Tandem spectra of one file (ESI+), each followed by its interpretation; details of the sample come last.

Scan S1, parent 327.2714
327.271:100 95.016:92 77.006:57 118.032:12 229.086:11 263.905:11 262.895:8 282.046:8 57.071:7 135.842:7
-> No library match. Formula: undetermined. Low-mass fragments fit 57.071 C4H9+. RT = 806 s

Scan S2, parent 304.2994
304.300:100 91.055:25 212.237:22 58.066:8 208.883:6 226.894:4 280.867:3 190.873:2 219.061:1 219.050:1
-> Ion formula C21H38N+; adduct and structure open. This scan alone may not settle the call. Estimated probability 0.97. RT = 739 s.
Annotated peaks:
304.300 C21H38N+ (precursor)
212.237 C14H30N+
91.055 C7H7+
58.066 C3H8N+

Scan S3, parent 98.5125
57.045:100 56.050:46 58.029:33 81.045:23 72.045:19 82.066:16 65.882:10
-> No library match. Formula: undetermined. RT = 891 s

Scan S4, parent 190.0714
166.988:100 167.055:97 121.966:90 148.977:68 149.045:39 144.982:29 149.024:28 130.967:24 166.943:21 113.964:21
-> Probably not a sample metabolite as such: magnesium adduct ion, MgC9H12NO2+. Estimated probability 0.96. RT = 739 s

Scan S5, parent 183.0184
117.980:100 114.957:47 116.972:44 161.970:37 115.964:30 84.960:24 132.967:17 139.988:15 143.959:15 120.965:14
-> Likely inorganic or metal-containing ion. Estimated probability 0.80. RT = 762 s

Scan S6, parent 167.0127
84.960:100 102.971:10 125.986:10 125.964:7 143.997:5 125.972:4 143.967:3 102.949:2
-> Likely inorganic or metal-containing ion. Estimated probability 0.80. RT = 851 s

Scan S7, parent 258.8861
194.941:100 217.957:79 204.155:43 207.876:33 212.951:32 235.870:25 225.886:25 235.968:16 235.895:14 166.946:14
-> Likely inorganic or metal-containing ion. Estimated probability 0.80. RT = 813 s

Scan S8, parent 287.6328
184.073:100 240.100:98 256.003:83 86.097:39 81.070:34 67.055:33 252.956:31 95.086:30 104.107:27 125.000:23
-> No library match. Formula: undetermined. Low-mass fragments fit 86.097 C5H12N+, 81.070 C6H9+, 67.055 C5H7+. RT = 849 s

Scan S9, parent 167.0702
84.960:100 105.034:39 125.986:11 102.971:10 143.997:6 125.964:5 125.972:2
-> Ion formula C9H11O3+; adduct and structure open. Much of the strong signal is not assigned to this ion. RT = 798 s

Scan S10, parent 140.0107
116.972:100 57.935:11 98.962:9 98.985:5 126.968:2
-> Likely inorganic or metal-containing ion. Estimated probability 0.80. RT = 766 s

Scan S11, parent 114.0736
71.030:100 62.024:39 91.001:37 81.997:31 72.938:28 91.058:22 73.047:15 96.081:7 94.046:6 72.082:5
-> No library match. Formula: undetermined. RT = 880 s

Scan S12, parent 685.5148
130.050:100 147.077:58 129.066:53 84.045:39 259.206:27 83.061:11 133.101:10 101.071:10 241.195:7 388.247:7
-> Likely formula C41H68N2O6 ([M+H]+, ion C41H69N2O6+). Class: Carboxylic acids and derivatives. Estimated probability 0.87. RT = 872 s.
Possible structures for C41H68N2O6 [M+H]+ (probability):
CCCCCC=CCC=CCCCCCCCC(=O)OC(C)C=CCC=CCC=CCCCCCCCC(=O)NC(CCC(N)=O)C(=O)O 0.30
something else 0.70
Annotated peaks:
259.206 C18H27O+
241.195 C18H25+
147.077 C5H11N2O3+
133.101 C10H13+
130.050 C5H8NO3+
129.066 C5H9N2O2+
101.071 C4H9N2O+
84.045 C4H6NO+
83.061 C4H7N2+

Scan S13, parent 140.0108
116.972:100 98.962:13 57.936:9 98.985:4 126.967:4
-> Ion formula C4H7KNO2+; adduct and structure open. Another ion of the same compound would help confirm this. Much of the strong signal is not assigned to this ion. RT = 825 s

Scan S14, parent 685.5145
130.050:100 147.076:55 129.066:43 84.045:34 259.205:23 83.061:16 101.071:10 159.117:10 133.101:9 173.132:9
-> Likely formula C41H68N2O6 ([M+H]+, ion C41H69N2O6+). Class: Carboxylic acids and derivatives. Estimated probability 0.87. RT = 841 s.
Possible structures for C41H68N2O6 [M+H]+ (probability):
CCCCCC=CCC=CCCCCCCCC(=O)OC(C)C=CCC=CCC=CCCCCCCCC(=O)NC(CCC(N)=O)C(=O)O 0.30
something else 0.70
Annotated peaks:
259.205 C18H27O+
159.117 C12H15+
147.076 C5H11N2O3+
133.101 C10H13+
130.050 C5H8NO3+
129.066 C5H9N2O2+
101.071 C4H9N2O+
84.045 C4H6NO+
83.061 C4H7N2+

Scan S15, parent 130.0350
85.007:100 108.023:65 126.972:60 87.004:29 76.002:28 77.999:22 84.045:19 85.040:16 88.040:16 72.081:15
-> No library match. Formula: undetermined. RT = 850 s

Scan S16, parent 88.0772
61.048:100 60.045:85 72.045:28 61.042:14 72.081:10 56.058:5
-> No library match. Formula: undetermined. Precursor loses C2H4 to 60.045. Low-mass fragments fit 72.081 C4H10N+, 72.045 C3H6NO+, 60.045 C2H6NO+. RT = 863 s

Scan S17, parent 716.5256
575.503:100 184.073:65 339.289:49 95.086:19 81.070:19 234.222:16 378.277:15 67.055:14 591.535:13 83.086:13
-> Best ion formula, uncertain: C39H75NO8P+. This scan alone may not settle the call. Estimated probability 0.64. RT = 886 s.
Annotated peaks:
591.535 C38H71O4+
575.503 C37H67O4+
378.277 C19H41NO4P+
339.289 C21H39O3+
234.222 C16H28N+
184.073 C5H15NO4P+
95.086 C7H11+
83.086 C6H11+
81.070 C6H9+
67.055 C5H7+

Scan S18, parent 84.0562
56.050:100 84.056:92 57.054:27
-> Likely formula C3H5N3 ([M+H]+, ion C3H6N3+). RT = 876 s

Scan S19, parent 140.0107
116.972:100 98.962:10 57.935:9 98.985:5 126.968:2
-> Likely inorganic or metal-containing ion. Estimated probability 0.80. RT = 726 s

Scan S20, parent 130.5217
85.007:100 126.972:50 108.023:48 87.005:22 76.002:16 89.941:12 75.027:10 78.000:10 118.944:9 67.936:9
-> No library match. Formula: undetermined. RT = 778 s

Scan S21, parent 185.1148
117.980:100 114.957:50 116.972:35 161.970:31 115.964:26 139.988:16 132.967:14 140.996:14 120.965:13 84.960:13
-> Likely inorganic or metal-containing ion. Estimated probability 0.80. RT = 858 s

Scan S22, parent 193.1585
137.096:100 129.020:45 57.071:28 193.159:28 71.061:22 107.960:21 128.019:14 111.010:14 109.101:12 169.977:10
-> Best ion formula, uncertain: C13H21O+. Estimated probability 0.79. RT = 814 s.
Annotated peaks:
193.159 C13H21O+ (precursor)
137.096 C9H13O+
109.101 C8H13+
57.071 C4H9+

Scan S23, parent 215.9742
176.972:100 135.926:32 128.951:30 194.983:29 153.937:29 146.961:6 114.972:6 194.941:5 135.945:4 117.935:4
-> Likely inorganic or metal-containing ion. Estimated probability 0.80. RT = 811 s

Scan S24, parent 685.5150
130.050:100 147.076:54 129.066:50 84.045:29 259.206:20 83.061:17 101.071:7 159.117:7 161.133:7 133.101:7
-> Likely formula C41H68N2O6 ([M+H]+, ion C41H69N2O6+). Class: Carboxylic acids and derivatives. Estimated probability 0.87. RT = 810 s.
Possible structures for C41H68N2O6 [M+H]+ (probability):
CCCCCC=CCC=CCCCCCCCC(=O)OC(C)C=CCC=CCC=CCCCCCCCC(=O)NC(CCC(N)=O)C(=O)O 0.43
something else 0.57
Annotated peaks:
259.206 C18H27O+
161.133 C12H17+
159.117 C12H15+
147.076 C5H11N2O3+
133.101 C10H13+
130.050 C5H8NO3+
129.066 C5H9N2O2+
101.071 C4H9N2O+
84.045 C4H6NO+
83.061 C4H7N2+

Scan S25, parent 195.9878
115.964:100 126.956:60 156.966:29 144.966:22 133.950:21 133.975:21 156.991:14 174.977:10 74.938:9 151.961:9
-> Likely inorganic or metal-containing ion. Estimated probability 0.80. RT = 773 s

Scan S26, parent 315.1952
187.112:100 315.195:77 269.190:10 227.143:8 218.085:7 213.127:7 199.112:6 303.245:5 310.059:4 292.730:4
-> [M+H]+ of C20H26O3; best candidate, uncertain: CC(C)c1ccc2c(c1)C(=O)CC1C(C)(C(=O)O)CCCC21C. Class: Prenol lipids. Estimated probability 0.66. RT = 837 s.
Possible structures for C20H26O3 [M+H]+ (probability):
CC(C)c1ccc2c(c1)C(=O)CC1C(C)(C(=O)O)CCCC21C 0.66
CC(C)c1ccc2c(c1)C(=O)CC1C(C)(C)CCCC21C(=O)O 0.06
CC(C)c1ccc2c(c1)C(=O)CC1C(C)(OC=O)CCCC21C 0.05
CC(C)c1ccc2c(c1)CC(=O)C1C(C)(C(=O)O)CCCC21C 0.04
CC(C)c1ccc2c(c1)C(=O)CC1(C)C(C(=O)O)CCCC21C 0.04
something else 0.15
Annotated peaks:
315.195 C20H27O3+ (precursor)
269.190 C19H25O+
227.143 C16H19O+
213.127 C15H17O+
199.112 C14H15O+
187.112 C13H15O+

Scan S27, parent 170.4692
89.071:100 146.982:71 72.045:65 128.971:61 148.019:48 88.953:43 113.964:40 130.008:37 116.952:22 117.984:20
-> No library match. Formula: undetermined. RT = 716 s

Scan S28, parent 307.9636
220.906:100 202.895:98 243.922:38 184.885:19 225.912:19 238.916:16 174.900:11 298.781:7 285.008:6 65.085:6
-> Likely inorganic or metal-containing ion. Estimated probability 0.80. RT = 771 s

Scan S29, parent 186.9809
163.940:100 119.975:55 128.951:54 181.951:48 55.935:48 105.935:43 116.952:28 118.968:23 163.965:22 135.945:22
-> Likely inorganic or metal-containing ion. Estimated probability 0.80. RT = 779 s

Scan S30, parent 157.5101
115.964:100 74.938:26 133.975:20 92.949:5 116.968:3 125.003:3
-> Likely inorganic or metal-containing ion. Estimated probability 0.80. RT = 728 s

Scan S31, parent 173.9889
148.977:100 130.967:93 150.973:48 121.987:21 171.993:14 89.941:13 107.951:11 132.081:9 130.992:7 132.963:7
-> Likely inorganic or metal-containing ion. Estimated probability 0.80. RT = 715 s

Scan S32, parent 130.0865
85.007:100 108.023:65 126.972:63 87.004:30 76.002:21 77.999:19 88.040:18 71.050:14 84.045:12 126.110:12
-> Ion formula C6H12NO2+; adduct and structure open. Much of the strong signal is not assigned to this ion. RT = 807 s

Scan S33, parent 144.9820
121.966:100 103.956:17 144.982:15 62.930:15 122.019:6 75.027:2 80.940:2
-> Likely inorganic or metal-containing ion. Estimated probability 0.80. RT = 770 s

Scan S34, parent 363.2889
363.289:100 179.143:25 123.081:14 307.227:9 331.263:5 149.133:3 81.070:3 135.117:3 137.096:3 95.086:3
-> [M+H]+ of C23H38O3; a weak lead is methyl 11-(3,4-dimethyl-5-pentylfuran-2-yl)undec-10-enoate, CCCCCc1oc(C=CCCCCCCCCC(=O)OC)c(C)c1C or something close to it. Estimated probability 0.53. RT = 893 s.
Possible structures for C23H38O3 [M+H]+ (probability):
methyl 11-(3,4-dimethyl-5-pentylfuran-2-yl)undec-10-enoate, CCCCCc1oc(C=CCCCCCCCCC(=O)OC)c(C)c1C 0.53
something else 0.47
Annotated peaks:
363.289 C23H39O3+ (precursor)
331.263 C22H35O2+
307.227 C19H31O3+
179.143 C12H19O+
149.133 C11H17+
137.096 C9H13O+
135.117 C10H15+
123.081 C8H11O+
95.086 C7H11+
81.070 C6H9+

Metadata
MS platform: Q Exactive
Method: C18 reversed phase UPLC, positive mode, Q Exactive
Run type: blank
Data set: Massive Cotton pos gutcontent faeces
